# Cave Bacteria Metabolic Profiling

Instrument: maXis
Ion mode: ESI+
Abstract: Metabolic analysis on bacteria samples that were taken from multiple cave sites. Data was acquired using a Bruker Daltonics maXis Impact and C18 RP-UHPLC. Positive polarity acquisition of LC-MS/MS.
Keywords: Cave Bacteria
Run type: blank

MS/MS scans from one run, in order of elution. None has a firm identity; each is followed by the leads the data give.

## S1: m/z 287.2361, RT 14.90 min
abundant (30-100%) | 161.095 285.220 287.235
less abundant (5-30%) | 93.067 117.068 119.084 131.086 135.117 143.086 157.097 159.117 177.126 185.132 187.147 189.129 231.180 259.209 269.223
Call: Composition C20H31O+; not identified further. (p = 1.00).
Peak assignments: 287.235 precursor | 189.129 C13H17O+ loss of C7H14 | 187.147 C14H19+ | 185.132 C14H17+ | 177.126 C12H17O+ | 161.095 C11H13O+ | 159.117 C12H15+ | 143.086 C11H11+ | 135.117 C10H15+ | 131.086 C10H11+ | 119.084 C9H11+

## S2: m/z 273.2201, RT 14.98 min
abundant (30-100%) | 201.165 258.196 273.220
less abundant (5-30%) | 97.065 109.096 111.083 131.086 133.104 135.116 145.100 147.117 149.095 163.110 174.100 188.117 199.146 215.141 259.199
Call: Tentative composition C19H29O+. (p = 0.86).
Peak assignments: 273.220 precursor | 215.141 C15H19O+ loss of C4H10 | 201.165 C15H21+ loss of C4H8O | 163.110 C11H15O+ | 149.095 C10H13O+ | 147.117 C11H15+ | 145.100 C11H13+ | 135.116 C10H15+ | 131.086 C10H11+ | 97.065 C6H9O+

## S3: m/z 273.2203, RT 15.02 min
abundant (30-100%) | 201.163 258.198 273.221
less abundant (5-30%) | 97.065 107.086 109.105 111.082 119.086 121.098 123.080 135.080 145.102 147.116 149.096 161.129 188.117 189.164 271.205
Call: Tentative composition C19H29O+. (p = 0.80).
Peak assignments: 273.221 precursor | 201.163 C15H21+ loss of C4H8O | 189.164 C14H21+ loss of C5H8O | 149.096 C10H13O+ | 147.116 C11H15+ | 145.102 C11H13+ | 135.080 C9H11O+ | 123.080 C8H11O+ | 119.086 C9H11+ | 111.082 C7H11O+ | 107.086 C8H11+ | 97.065 C6H9O+

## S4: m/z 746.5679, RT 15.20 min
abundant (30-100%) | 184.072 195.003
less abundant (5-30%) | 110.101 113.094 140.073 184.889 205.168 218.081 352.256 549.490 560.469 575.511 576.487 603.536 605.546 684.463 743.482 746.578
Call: Tentative composition C41H81NO8P+. (p = 0.74).
Peak assignments: 746.578 precursor | 603.536 C39H71O4+ | 549.490 C35H65O4+ | 184.072 C5H15NO4P+

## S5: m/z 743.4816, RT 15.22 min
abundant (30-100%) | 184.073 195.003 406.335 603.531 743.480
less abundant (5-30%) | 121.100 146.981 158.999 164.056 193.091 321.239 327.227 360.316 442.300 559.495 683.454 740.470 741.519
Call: Not annotated.

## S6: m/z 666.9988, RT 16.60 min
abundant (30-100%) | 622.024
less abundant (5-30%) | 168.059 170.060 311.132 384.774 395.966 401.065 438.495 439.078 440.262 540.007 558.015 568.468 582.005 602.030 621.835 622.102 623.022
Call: Not annotated.

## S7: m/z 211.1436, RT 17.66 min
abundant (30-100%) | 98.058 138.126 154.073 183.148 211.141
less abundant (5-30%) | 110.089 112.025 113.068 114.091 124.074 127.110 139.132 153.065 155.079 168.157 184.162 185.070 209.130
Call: Precursor loses CO to 183.148.

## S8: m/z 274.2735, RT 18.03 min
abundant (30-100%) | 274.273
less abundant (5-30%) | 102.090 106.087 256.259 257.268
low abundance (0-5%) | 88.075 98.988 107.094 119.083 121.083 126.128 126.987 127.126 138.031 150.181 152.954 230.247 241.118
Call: Tentative composition C16H36NO2+.
